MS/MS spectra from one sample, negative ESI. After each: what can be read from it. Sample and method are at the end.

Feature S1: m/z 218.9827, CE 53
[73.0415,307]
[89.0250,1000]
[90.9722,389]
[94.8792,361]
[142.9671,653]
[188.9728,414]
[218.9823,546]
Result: Likely inorganic or metal-containing ion. (p = 0.65). Retention 20.3 min.

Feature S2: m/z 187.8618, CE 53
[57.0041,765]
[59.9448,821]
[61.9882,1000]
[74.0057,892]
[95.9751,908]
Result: Likely inorganic or metal-containing ion. (p = 0.65). Retention 20.3 min.

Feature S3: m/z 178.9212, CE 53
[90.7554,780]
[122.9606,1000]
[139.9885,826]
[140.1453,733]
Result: Likely inorganic or metal-containing ion. A better scan would help confirm this. (p = 0.78) The spectrum may be mixed. Retention 20.3 min.

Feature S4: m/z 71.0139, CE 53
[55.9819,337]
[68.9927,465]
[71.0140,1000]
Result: Tentative composition C3H3O2-. Another ion of the same compound would help confirm this. Retention 20.3 min.

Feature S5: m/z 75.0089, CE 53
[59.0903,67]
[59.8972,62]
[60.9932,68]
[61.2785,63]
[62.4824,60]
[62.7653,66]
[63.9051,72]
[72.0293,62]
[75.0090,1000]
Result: Tentative composition C2H3O3-. Retention 20.4 min.

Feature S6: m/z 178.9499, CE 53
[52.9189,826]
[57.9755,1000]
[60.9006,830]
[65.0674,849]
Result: Likely inorganic or metal-containing ion. (p = 0.65) The spectrum may be mixed. Retention 20.5 min.

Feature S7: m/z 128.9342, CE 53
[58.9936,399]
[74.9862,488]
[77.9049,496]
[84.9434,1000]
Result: Likely inorganic or metal-containing ion. (p = 0.65) The spectrum may be mixed. Retention 20.5 min.

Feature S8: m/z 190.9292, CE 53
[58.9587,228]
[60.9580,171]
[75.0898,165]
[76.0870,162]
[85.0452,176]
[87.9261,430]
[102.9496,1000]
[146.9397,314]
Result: Likely inorganic or metal-containing ion. (p = 0.80). Retention 20.5 min.

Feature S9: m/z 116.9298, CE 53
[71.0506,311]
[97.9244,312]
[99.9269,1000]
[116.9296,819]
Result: Likely inorganic or metal-containing ion. (p = 0.80) The spectrum may be mixed. Retention 20.6 min.

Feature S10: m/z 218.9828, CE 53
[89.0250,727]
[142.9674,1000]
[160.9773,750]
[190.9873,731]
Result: Likely inorganic or metal-containing ion. (p = 0.80). Retention 20.7 min.

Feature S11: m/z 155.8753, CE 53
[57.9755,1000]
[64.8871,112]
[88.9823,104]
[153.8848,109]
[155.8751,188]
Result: Likely inorganic or metal-containing ion. A better scan would help confirm this. (p = 0.78). Retention 20.7 min.

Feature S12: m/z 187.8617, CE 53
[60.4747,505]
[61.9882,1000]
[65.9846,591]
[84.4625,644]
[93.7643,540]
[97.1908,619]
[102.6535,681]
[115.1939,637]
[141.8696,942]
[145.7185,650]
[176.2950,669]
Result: Likely inorganic or metal-containing ion. A better scan would help confirm this. (p = 0.78). Retention 20.7 min.

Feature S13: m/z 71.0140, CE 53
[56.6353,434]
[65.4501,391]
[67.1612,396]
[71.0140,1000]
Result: Tentative composition C3H3O2-. Another ion of the same compound would help confirm this. Some main peaks are unassigned, so the spectrum may be mixed. Retention 20.7 min.

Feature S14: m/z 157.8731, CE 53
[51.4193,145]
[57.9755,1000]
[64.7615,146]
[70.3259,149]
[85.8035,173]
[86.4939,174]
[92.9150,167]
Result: Likely inorganic or metal-containing ion. A better scan would help confirm this. (p = 0.78). Retention 20.9 min.

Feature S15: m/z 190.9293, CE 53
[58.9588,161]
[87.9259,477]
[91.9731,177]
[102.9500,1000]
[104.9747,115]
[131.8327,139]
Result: Likely inorganic or metal-containing ion. (p = 0.80). Retention 20.9 min.

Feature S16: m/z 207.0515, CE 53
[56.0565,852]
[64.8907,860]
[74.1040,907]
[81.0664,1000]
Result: Tentative composition C8H7N4O3-. Another ion of the same compound would help confirm this. Some main peaks are unassigned, so the spectrum may be mixed. Retention 21.0 min.

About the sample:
Source: Rattus norvegicus
Mass spectrometer: Thermo Q Exactive Orbitrap
Dose: 15 mg/kg/day
Treatment: fluoxetine
Material: serum
Time: 3 weeks treatment
Health: control (group housed)
Sample metadata: chromatography: HILIC; SeQuant ZIC-HILIC (150 x 2.1mm,5um)
Project: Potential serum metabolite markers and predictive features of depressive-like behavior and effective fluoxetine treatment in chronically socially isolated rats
